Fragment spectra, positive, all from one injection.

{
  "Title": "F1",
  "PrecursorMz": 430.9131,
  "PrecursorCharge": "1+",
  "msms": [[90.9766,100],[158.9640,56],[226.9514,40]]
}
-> Reads as salt cluster ion (C6H6O12Na7+). Confidence 0.84. RT 19.3 min.

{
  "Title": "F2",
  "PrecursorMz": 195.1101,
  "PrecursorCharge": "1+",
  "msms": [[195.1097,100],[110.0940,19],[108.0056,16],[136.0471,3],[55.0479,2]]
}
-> Likely formula C8H16N2O2 ([M+Na]+, ion C8H16N2NaO2+). Likely class: Carboxylic acids and derivatives. Confidence 0.81. RT 19.3 min.
Assigned peaks: 108.0056 C3H3NNaO2+ (C5H13N lost); 110.0940 C5H13NNa+ (C3H3NO2 lost); 195.1097 C8H16N2NaO2+ precursor

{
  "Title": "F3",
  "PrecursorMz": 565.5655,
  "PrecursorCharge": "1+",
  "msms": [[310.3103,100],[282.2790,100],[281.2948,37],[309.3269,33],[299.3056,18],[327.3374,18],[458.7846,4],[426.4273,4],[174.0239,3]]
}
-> [M+H]+ of C36H72N2O2; probably N-[2-(hexadecanoylamino)ethyl]octadecanamide, CCCCCCCCCCCCCCCCCC(=O)NCCNC(=O)CCCCCCCCCCCCCCC or a near isomer. Confidence 0.73. RT 19.2 min.
Ranked candidates for C36H72N2O2 [M+H]+: N-[2-(hexadecanoylamino)ethyl]octadecanamide, CCCCCCCCCCCCCCCCCC(=O)NCCNC(=O)CCCCCCCCCCCCCCC: 0.73; not listed: 0.27
Assigned peaks: 281.2948 C18H37N2+; 282.2790 C18H36NO+; 299.3056 C18H39N2O+; 309.3269 C20H41N2+; 310.3103 C20H40NO+; 327.3374 C20H43N2O+

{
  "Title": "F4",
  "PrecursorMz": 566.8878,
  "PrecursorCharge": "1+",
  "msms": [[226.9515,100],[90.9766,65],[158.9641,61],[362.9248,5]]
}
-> Reads as inorganic or metal-containing ion. Confidence 0.80. RT 19.3 min.

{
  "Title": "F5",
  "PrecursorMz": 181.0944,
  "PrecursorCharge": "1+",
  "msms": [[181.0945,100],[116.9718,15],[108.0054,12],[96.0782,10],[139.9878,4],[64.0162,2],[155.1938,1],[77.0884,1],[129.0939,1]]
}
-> Likely formula C7H14N2O2 ([M+Na]+, ion C7H14N2NaO2+). Confidence 0.95. RT 19.2 min.
Ranked candidates for C7H14N2O2 [M+Na]+: N-(diethylcarbamoyl)acetamide, CCN(CC)C(=O)NC(C)=O: 0.30; not listed: 0.70
Assigned peaks: 64.0162 C2H3NNa+ (C5H11NO2 lost); 96.0782 C4H11NNa+ (C3H3NO2 lost); 108.0054 C3H3NNaO2+ (C4H11N lost); 181.0945 C7H14N2NaO2+ precursor

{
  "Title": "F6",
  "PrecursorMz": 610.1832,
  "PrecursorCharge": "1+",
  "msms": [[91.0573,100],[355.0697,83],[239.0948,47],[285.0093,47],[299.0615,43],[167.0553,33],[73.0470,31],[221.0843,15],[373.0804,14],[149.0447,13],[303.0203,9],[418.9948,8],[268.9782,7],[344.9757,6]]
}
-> Reads as siloxane background ion. Confidence 0.95. RT 18.2 min.

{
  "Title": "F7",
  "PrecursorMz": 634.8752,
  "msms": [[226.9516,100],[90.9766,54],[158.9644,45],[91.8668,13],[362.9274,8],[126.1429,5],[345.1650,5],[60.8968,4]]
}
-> Reads as inorganic or metal-containing ion. Confidence 0.80. RT 19.3 min.

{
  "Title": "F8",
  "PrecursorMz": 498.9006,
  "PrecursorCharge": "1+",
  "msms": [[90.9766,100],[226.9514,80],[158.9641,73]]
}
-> Reads as salt cluster ion (C7H3O10F6Na6+). Confidence 0.96. RT 19.3 min.

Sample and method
MS platform: Q Exactive
Study design: A library of natural product samples arranged in multi-well plates was profiled by LC-MS/MS in positive mode on a Q Exactive for GNPS spectral library building. No treatment comparison is designed.
Method: Q Exactive, positive mode
Run type: blank
Dataset: NIH NPAC ACONN Natural Products - Q-Exactive - Positive
